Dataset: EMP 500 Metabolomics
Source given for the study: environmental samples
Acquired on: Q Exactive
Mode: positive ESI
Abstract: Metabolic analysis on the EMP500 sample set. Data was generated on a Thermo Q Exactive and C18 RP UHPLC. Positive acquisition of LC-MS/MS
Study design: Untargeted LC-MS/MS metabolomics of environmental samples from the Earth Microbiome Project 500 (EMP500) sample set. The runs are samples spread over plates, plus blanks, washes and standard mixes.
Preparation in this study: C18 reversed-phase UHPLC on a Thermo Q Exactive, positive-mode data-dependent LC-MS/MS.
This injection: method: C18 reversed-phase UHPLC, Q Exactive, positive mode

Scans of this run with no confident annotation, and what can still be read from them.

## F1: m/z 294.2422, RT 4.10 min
277.2147 / 31
259.2054 / 22 [C18H27O+ (H2O + NH3 lost)]
196.1701 / 33 [C12H22NO+ (C6H10O lost)]
179.1433 / 35 [C12H19O+]
161.1327 / 39 [C12H17+]
151.1116 / 39 [C10H15O+]
151.0975 / 28
145.1011 / 17 [C11H13+]
135.1168 / 22 [C10H15+]
133.1012 / 18 [C10H13+]
121.1012 / 18 [C9H13+]
119.0852 / 18 [C9H11+]
99.0805 / 73 [C6H11O+]
95.0857 / 32 [C7H11+]
93.0699 / 20 [C7H9+]
89.0598 / 36
81.0701 / 32 [C6H9+]
71.0859 / 100 [C5H11+]
What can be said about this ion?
A weak lead: FA 18:3;O amide, C18H31NO2, [M+H]+. Estimated probability 0.51.

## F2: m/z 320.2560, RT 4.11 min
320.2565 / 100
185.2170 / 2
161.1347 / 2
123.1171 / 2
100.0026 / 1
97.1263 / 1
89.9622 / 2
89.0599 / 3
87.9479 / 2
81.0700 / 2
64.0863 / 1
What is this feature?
Best ion formula, uncertain: C18H35NNaO2+. This ion alone may not settle the call.

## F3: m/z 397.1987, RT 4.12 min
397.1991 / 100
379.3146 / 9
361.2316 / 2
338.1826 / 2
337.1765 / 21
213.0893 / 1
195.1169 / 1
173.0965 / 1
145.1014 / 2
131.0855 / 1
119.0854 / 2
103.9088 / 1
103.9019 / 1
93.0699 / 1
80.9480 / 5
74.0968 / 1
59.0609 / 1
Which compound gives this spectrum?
Ion C22H30NaO5+, likely [M+Na]+ of C22H30O5; structure open.

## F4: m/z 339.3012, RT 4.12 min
294.2424 / 100 [C18H32NO2+ (C2H7N lost)]
277.2161 / 86
259.2063 / 24
196.1693 / 27 [C12H22NO+]
179.1423 / 21 [C12H19O+]
175.9516 / 22
161.1324 / 22 [C12H17+]
133.0861 / 25
121.1013 / 31 [C9H13+]
119.0851 / 23 [C9H11+]
109.1009 / 26 [C8H13+]
99.0805 / 22 [C6H11O+]
95.0853 / 40 [C7H11+]
89.0595 / 75
81.0703 / 23 [C6H9+]
80.9480 / 23
71.0859 / 23 [C5H11+]
69.0703 / 20 [C5H9+]
What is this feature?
Best ion formula, uncertain: C20H39N2O2+. This spectrum alone may not be enough to confirm it. Estimated probability 0.55.

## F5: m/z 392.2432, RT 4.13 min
297.1836 / 24
279.1743 / 4 [C20H23O+]
269.1901 / 7 [C19H25O+]
213.1283 / 4 [C15H17O+]
195.1176 / 12 [C15H15+]
181.1018 / 5 [C14H13+]
173.0961 / 52 [C12H13O+]
167.0343 / 10 [C8H7O4+]
150.0268 / 16
149.0235 / 100 [C8H5O3+]
145.1014 / 42 [C11H13+]
143.0857 / 14 [C11H11+]
131.0858 / 9 [C10H11+]
105.0699 / 7 [C8H9+]
95.0856 / 8 [C7H11+]
81.0702 / 10 [C6H9+]
71.0858 / 22 [C5H11+]
57.0704 / 11 [C4H9+]
Identity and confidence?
Ion C22H34NO5+, likely [M+NH4]+ of C22H30O5; structure open. Estimated probability 0.81.

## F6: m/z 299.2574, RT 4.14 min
245.2261 / 33 [C18H29+ (3 H2O lost)]
155.1432 / 45 [C10H19O+]
147.1170 / 33 [C11H15+]
141.1277 / 35 [C9H17O+]
133.1010 / 34 [C10H13+]
123.1170 / 35 [C9H15+]
111.1167 / 30 [C8H15+]
109.1013 / 61 [C8H13+]
107.0857 / 31 [C8H11+]
97.1013 / 61 [C7H13+]
95.0855 / 96 [C7H11+]
85.1014 / 36 [C6H13+]
83.0857 / 73 [C6H11+]
81.0701 / 100 [C6H9+]
71.0859 / 94 [C5H11+]
69.0702 / 79 [C5H9+]
67.0546 / 41 [C5H7+]
57.0704 / 82 [C4H9+]
Identity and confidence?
Ion C18H35O3+, likely [M+H]+ of C18H34O3; structure open. Likely class: Fatty Acyls. Estimated probability 0.84.
Possible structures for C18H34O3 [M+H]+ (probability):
  0.30 9-Oxooctadecanoic acid, CCCCCCCCCC(=O)CCCCCCCC(=O)O
  0.05 10-Oxooctadecanoic acid, CCCCCCCCC(=O)CCCCCCCCC(=O)O
  0.04 FA 18:1+1O, CCCCCCCCC1OC1CCCCCCCC(=O)O
  0.61 other

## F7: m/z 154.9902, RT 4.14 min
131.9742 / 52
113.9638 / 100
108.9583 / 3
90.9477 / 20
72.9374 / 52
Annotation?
Reads as inorganic or metal-containing ion. Estimated probability 0.80.

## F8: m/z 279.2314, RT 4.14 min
279.2311 / 100 [C18H31O2+ (precursor)]
177.1642 / 11 [C13H21+]
166.0582 / 30
165.0549 / 9
149.1332 / 22 [C11H17+]
149.0233 / 42
148.0473 / 18
147.0439 / 27
123.1168 / 9 [C9H15+]
121.1014 / 28 [C9H13+]
109.1013 / 23 [C8H13+]
107.0854 / 23 [C8H11+]
95.0857 / 38 [C7H11+]
83.0857 / 8 [C6H11+]
81.0702 / 23 [C6H9+]
80.9482 / 20
69.0703 / 24 [C5H9+]
57.0703 / 34 [C4H9+]
Best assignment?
Best ion formula, uncertain: C18H31O2+. Estimated probability 0.83.

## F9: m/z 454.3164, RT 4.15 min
454.3168 / 81 [C25H44NO6+ (precursor)]
355.2321 / 3
354.2288 / 40 [C19H32NO5+]
314.1946 / 5
281.1737 / 9
195.1378 / 28 [C12H19O2+]
174.1488 / 4
156.1385 / 45 [C9H18NO+]
142.1227 / 100 [C8H16NO+]
138.1282 / 10 [C9H16N+]
100.0759 / 28 [C5H10NO+]
81.0701 / 9 [C6H9+]
58.0656 / 4 [C3H8N+]
56.0500 / 12 [C3H6N+]
Best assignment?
Ion C25H44NO6+, likely [M+H]+ of C25H43NO6; structure open. Estimated probability 0.76.

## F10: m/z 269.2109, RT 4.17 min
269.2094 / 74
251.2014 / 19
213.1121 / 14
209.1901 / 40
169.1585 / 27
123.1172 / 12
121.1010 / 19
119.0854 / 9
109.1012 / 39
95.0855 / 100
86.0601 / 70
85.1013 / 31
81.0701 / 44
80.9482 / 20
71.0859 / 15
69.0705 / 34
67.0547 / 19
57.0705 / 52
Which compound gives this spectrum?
Precursor loses H2O to 251.2014, C2H4O2 to 209.1901. Small ions: 123.1172 C9H15+, 121.1010 C9H13+, 109.1012 C8H13+, 95.0855 C7H11+, 85.1013 C6H13+, 81.0701 C6H9+, 71.0859 C5H11+, 69.0705 C5H9+, 67.0547 C5H7+, 57.0705 C4H9+.

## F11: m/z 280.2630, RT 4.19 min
280.2632 / 35 [C18H34NO+ (precursor)]
263.2363 / 49
245.2263 / 64 [C18H29+ (H2O + NH3 lost)]
161.1333 / 25
133.1014 / 28 [C10H13+]
123.1170 / 38 [C9H15+]
121.1013 / 31 [C9H13+]
119.0852 / 29 [C9H11+]
109.1014 / 56 [C8H13+]
107.0855 / 26 [C8H11+]
97.1012 / 33 [C7H13+]
95.0856 / 100 [C7H11+]
83.0857 / 59 [C6H11+]
81.0701 / 97 [C6H9+]
69.0702 / 58 [C5H9+]
67.0546 / 45 [C5H7+]
57.0704 / 30 [C4H9+]
55.0546 / 31 [C4H7+]
What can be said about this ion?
A weak lead: FA 18:2 amide, C18H33NO, [M+H]+. Estimated probability 0.66.

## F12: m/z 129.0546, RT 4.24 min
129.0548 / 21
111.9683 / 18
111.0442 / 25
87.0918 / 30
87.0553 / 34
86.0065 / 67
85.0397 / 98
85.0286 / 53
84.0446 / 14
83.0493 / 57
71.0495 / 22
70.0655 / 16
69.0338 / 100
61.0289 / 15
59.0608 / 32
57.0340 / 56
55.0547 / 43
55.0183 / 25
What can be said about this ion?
Precursor loses H2O to 111.0442, CH2O2 to 83.0493, C2H4O2 to 69.0338, C2H2O3 to 55.0547. Small ions: 111.0442 C6H7O2+, 87.0553 C3H7N2O+, 85.0397 C3H5N2O+, 85.0286 C4H5O2+, 84.0446 C4H6NO+, 83.0493 C5H7O+, 71.0495 C4H7O+, 69.0338 C4H5O+, 61.0289 C2H5O2+, 59.0608 C2H7N2+, 57.0340 C3H5O+, 55.0547 C4H7+, 55.0183 C3H3O+.

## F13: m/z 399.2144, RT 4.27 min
399.2133 / 9 [C22H32NaO5+ (precursor)]
383.9375 / 8
357.1480 / 13
339.1932 / 17 [C20H28NaO3+ (C2H4O2 lost)]
296.2943 / 100
172.2076 / 8
129.0545 / 14 [C6H9O3+]
119.0859 / 10 [C9H11+]
111.0440 / 10 [C6H7O2+]
101.0602 / 12 [C5H9O2+]
93.0695 / 8 [C7H9+]
89.0598 / 15
85.1014 / 15 [C6H13+]
83.0858 / 8 [C6H11+]
73.0287 / 18 [C3H5O2+]
71.0859 / 18 [C5H11+]
57.0705 / 14 [C4H9+]
54.0618 / 6
What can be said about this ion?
Ion C22H32NaO5+, likely [M+Na]+ of C22H32O5; structure open. This scan alone may not settle the call. Estimated probability 0.91.

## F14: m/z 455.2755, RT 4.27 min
286.1649 / 7
168.1385 / 53
125.0962 / 7 [C8H13O+]
123.1170 / 100 [C9H15+]
112.0760 / 3
100.0757 / 9
86.0603 / 38
84.0444 / 3
81.0701 / 10 [C6H9+]
80.9481 / 3
58.0657 / 10
Best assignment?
A weak lead: LPG O-15:1, C21H43O8P, [M+H]+. This scan alone may not settle the call. Estimated probability 0.59.

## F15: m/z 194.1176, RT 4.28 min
194.1178 / 100 [C11H16NO2+ (precursor)]
136.0479 / 2
135.0442 / 51 [C8H7O2+ (C3H9N lost)]
107.0492 / 2 [C7H7O+ (C4H9NO lost)]
89.0599 / 2
58.0657 / 18 [C3H8N+]
What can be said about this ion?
Ion C11H16NO2+, likely [M]+ of C11H16NO2; structure open. Estimated probability 0.88.
Possible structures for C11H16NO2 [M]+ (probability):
  0.57 (4-carboxyphenyl)methyl-trimethylazanium, C[N+](C)(C)Cc1ccc(C(=O)O)cc1
  0.06 (3-carboxyphenyl)methyl-trimethylazanium, C[N+](C)(C)Cc1cccc(C(=O)O)c1
  0.37 other
